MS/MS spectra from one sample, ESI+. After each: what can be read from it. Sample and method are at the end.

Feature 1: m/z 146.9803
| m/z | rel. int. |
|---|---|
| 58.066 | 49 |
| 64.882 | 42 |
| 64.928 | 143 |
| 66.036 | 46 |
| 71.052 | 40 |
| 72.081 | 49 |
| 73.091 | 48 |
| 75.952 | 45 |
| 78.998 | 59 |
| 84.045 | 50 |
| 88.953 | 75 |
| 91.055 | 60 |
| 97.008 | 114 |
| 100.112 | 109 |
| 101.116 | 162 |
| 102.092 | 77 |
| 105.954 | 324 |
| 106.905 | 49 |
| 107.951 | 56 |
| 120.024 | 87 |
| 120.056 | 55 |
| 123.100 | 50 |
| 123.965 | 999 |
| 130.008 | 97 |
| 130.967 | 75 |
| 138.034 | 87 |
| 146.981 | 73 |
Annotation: Reads as inorganic or metal-containing ion. Estimated probability 0.80. RT = 184 s

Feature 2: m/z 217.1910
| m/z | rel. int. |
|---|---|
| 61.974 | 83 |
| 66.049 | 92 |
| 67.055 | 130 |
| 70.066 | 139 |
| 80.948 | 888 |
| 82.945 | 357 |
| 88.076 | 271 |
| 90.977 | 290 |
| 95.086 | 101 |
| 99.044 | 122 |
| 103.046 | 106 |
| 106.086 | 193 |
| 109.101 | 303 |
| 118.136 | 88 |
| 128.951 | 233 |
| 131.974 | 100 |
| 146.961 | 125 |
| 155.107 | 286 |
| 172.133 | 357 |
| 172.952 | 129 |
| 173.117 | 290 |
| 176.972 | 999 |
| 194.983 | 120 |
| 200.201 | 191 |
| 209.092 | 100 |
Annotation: The ion is C11H25N2O2+. Another ion of the same compound would help confirm this. Much of the strong signal is not assigned to this ion. RT = 186 s

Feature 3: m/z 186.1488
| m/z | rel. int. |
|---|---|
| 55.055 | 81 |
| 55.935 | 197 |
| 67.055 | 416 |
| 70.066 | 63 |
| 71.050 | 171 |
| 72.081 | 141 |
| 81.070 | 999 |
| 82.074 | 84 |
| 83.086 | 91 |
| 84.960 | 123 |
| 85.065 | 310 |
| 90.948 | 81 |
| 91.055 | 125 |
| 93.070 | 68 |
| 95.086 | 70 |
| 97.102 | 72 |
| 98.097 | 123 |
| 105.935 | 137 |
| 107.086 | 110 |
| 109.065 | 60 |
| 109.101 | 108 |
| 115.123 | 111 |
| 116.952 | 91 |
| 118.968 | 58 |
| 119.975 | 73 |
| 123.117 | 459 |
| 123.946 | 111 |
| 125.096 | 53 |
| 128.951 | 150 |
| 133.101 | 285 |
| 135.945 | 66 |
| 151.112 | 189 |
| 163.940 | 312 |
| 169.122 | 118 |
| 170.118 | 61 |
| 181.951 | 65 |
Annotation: Ion C10H20NO2+, likely [M+NH4]+ of C10H16O2; structure open. Estimated probability 0.80. RT = 174 s.
Peak assignments: 55.055 C4H7+; 67.055 C5H7+; 71.050 C4H7O+; 81.070 C6H9+; 83.086 C6H11+; 85.065 C5H9O+; 91.055 C7H7+ loss of C3H13NO2; 93.070 C7H9+ loss of C3H11NO2; 95.086 C7H11+ loss of C3H9NO2; 97.102 C7H13+ loss of C3H7NO2; 107.086 C8H11+ loss of C2H9NO2; 109.065 C7H9O+ loss of C3H11NO; 109.101 C8H13+ loss of C2H7NO2; 123.117 C9H15+ loss of CH5NO2; 125.096 C8H13O+ loss of C2H7NO; 133.101 C10H13+ loss of 2 H2O + NH3; 151.112 C10H15O+ loss of H2O + NH3; 169.122 C10H17O2+ loss of NH3; 170.118 C9H16NO2+ loss of CH4

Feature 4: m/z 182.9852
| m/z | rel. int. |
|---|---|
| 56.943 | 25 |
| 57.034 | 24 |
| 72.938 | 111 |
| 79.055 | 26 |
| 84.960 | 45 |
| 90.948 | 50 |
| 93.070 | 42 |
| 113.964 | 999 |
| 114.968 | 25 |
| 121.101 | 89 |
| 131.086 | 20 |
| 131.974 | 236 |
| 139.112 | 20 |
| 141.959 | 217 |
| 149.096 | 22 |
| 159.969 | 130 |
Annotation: Reads as inorganic or metal-containing ion. Estimated probability 0.80. RT = 170 s

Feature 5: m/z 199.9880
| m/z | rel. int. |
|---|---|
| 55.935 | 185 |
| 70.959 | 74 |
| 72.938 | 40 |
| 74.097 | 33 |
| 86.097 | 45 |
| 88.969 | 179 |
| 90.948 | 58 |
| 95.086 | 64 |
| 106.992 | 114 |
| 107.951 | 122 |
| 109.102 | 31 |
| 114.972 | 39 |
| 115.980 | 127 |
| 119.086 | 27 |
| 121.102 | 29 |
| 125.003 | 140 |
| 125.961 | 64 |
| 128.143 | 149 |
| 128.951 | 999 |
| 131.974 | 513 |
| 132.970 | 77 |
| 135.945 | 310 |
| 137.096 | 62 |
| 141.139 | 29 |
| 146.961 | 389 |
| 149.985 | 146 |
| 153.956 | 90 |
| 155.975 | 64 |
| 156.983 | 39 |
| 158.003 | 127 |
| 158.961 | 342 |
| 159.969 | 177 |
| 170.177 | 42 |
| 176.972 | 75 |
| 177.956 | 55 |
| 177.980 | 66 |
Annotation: Reads as inorganic or metal-containing ion. Estimated probability 0.80. RT = 168 s

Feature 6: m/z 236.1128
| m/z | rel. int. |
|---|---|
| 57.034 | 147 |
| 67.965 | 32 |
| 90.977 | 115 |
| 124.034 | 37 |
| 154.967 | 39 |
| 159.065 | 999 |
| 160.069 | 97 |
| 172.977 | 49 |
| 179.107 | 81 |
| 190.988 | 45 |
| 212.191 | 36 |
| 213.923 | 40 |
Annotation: Likely triacetin, CC(=O)OCC(COC(C)=O)OC(C)=O (C9H14O6, [M+NH4]+). Estimated probability 0.89. RT = 174 s.
Peak assignments: 57.034 C3H5O+; 159.065 C7H11O4+ loss of C2H7NO2
Structure candidates for C9H14O6 [M+NH4]+, most likely first: triacetin, CC(=O)OCC(COC(C)=O)OC(C)=O: 89%; other: 11%

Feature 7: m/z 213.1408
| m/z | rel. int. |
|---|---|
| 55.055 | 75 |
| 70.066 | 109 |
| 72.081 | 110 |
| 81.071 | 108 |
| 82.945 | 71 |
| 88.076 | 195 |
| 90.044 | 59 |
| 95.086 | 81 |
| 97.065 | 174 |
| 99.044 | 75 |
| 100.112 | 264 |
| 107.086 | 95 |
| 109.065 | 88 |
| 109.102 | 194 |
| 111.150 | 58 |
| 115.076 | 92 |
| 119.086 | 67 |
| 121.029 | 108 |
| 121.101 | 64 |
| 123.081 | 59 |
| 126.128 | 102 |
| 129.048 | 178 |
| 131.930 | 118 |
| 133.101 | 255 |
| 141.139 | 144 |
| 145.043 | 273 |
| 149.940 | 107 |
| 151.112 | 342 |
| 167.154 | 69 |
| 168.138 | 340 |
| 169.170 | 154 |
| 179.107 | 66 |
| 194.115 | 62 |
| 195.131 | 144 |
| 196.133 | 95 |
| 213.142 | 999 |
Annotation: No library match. Formula: undetermined. Mass differences fit H2O to 195.131. Fragments with one fitting formula: 141.139 C8H17N2+, 126.128 C8H16N+, 121.101 C9H13+, 119.086 C9H11+, 109.102 C8H13+, 107.086 C8H11+, 100.112 C6H14N+, 95.086 C7H11+, 72.081 C4H10N+. RT = 185 s

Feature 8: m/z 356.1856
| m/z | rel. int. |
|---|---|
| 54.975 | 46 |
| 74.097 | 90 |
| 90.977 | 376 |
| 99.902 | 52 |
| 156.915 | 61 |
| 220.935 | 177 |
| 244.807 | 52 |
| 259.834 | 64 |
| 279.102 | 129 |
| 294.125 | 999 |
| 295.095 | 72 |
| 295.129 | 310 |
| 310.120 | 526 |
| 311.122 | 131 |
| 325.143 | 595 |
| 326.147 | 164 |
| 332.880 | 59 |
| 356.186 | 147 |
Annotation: The ion is C21H26NO4+. A better scan would help confirm this. Estimated probability 0.98. RT = 184 s.
Peak assignments: 74.097 C4H12N+; 279.102 C18H15O3+ loss of C3H11NO; 294.125 C19H18O3+•; 310.120 C19H18O4+•; 325.143 C20H21O4+ loss of CH5N; 356.186 C21H26NO4+ (precursor)

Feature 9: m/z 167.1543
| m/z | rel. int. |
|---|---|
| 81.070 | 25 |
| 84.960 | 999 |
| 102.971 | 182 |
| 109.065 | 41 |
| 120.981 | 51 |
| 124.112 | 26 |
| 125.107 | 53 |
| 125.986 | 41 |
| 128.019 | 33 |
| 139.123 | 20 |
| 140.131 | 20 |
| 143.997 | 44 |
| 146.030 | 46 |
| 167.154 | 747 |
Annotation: Tentative composition C10H19N2+. The call may need more than this one scan. Much of the strong signal is not assigned to this ion. RT = 173 s

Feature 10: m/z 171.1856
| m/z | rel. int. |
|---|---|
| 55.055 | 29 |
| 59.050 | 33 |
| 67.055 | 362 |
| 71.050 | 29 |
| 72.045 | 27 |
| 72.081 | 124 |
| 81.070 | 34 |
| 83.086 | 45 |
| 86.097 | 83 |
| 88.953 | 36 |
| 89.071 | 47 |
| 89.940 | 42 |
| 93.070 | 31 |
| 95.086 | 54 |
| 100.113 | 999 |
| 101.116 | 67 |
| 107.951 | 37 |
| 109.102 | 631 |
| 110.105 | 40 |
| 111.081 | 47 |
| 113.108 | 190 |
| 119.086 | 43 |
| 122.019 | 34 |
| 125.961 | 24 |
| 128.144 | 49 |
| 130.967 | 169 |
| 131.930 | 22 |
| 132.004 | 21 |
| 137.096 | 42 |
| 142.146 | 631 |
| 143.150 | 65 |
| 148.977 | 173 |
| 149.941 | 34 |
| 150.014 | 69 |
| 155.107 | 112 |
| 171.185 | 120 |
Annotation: Ion C10H23N2+, likely [M+H]+ of C10H22N2; structure open. Estimated probability 0.85. RT = 185 s.
Peak assignments: 67.055 C5H7+; 72.081 C4H10N+ loss of C6H13N; 83.086 C6H11+ loss of C4H12N2; 86.097 C5H12N+ loss of C5H11N; 100.113 C6H14N+ loss of C4H9N; 113.108 C6H13N2+ loss of C4H10; 128.144 C8H18N+ loss of C2H5N; 171.185 C10H23N2+ (precursor)

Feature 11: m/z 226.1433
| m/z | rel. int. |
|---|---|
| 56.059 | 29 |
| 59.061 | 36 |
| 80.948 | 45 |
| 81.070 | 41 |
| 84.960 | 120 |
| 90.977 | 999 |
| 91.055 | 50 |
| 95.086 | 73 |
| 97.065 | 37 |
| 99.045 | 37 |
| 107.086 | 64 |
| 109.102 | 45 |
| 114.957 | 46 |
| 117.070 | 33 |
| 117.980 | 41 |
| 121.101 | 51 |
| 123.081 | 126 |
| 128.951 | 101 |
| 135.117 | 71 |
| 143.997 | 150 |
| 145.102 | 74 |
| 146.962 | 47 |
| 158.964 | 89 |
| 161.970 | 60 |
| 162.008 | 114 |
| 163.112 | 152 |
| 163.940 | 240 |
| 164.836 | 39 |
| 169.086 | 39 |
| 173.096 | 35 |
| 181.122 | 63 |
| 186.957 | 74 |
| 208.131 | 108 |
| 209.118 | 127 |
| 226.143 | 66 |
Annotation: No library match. Formula: undetermined. Mass differences fit NH3 to 209.118. Fragments with one fitting formula: 163.112 C11H15O+, 135.117 C10H15+, 123.081 C8H11O+, 121.101 C9H13+, 107.086 C8H11+, 95.086 C7H11+, 91.055 C7H7+. RT = 175 s

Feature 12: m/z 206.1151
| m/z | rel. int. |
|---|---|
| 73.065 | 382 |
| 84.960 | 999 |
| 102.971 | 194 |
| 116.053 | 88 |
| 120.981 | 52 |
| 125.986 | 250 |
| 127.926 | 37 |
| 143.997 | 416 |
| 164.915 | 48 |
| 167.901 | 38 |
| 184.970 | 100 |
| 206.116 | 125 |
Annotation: The ion is C10H17NNaO2+. Another ion of the same compound would help confirm this. Much of the strong signal is not assigned to this ion. RT = 169 s

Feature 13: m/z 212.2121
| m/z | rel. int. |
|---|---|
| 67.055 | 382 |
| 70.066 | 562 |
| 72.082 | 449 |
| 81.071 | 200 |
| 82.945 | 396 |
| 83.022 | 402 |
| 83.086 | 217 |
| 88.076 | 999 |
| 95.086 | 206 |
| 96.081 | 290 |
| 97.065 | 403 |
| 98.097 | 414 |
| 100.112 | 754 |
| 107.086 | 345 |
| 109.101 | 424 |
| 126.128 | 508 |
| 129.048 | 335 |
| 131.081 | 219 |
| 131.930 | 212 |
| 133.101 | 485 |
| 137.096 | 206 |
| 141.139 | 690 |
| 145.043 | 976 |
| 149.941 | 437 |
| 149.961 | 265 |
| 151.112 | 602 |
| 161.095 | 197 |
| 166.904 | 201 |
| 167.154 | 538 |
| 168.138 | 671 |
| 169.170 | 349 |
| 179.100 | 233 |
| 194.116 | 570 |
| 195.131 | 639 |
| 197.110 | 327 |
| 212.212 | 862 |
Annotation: The ion is C12H26N3+. Another ion of the same compound would help confirm this. Much of the strong signal is not assigned to this ion. RT = 185 s

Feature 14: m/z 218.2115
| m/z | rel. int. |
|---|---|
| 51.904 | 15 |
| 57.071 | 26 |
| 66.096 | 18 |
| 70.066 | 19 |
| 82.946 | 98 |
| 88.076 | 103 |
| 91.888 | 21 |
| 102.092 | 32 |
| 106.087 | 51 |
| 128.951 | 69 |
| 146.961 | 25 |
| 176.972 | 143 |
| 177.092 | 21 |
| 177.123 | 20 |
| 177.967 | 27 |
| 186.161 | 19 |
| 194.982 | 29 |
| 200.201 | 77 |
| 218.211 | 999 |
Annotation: The ion is C12H28NO2+. RT = 184 s

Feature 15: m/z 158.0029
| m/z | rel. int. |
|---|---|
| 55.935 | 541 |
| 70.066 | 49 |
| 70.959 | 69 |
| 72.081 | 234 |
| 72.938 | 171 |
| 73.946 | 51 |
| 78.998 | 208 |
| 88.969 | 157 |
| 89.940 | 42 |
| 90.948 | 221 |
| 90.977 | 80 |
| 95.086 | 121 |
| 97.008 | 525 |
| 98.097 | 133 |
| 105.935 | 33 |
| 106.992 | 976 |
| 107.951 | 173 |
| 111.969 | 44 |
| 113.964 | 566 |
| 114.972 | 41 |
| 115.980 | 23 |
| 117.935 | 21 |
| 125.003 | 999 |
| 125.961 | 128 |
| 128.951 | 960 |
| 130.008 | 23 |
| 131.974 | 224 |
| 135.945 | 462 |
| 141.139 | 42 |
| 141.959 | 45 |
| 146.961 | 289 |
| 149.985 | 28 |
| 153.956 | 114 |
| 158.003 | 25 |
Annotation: Likely iron adduct ion: FeC5H10O2+. A better scan would help confirm this. Estimated probability 0.95. RT = 172 s

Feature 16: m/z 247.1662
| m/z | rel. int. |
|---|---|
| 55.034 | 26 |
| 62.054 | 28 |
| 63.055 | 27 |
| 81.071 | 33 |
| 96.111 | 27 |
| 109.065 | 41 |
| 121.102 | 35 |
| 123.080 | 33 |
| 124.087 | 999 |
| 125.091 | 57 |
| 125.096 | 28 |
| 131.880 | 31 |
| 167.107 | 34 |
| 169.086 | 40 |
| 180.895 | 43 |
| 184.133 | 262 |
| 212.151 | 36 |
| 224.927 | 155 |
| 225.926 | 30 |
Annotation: Tentative composition C12H19N6+. A better scan would help confirm this. Estimated probability 0.89. RT = 175 s.
Peak assignments: 124.087 C6H10N3+

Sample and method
MS platform: Q Exactive
Study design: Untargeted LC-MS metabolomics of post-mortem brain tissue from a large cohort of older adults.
Run type: blank
Dataset: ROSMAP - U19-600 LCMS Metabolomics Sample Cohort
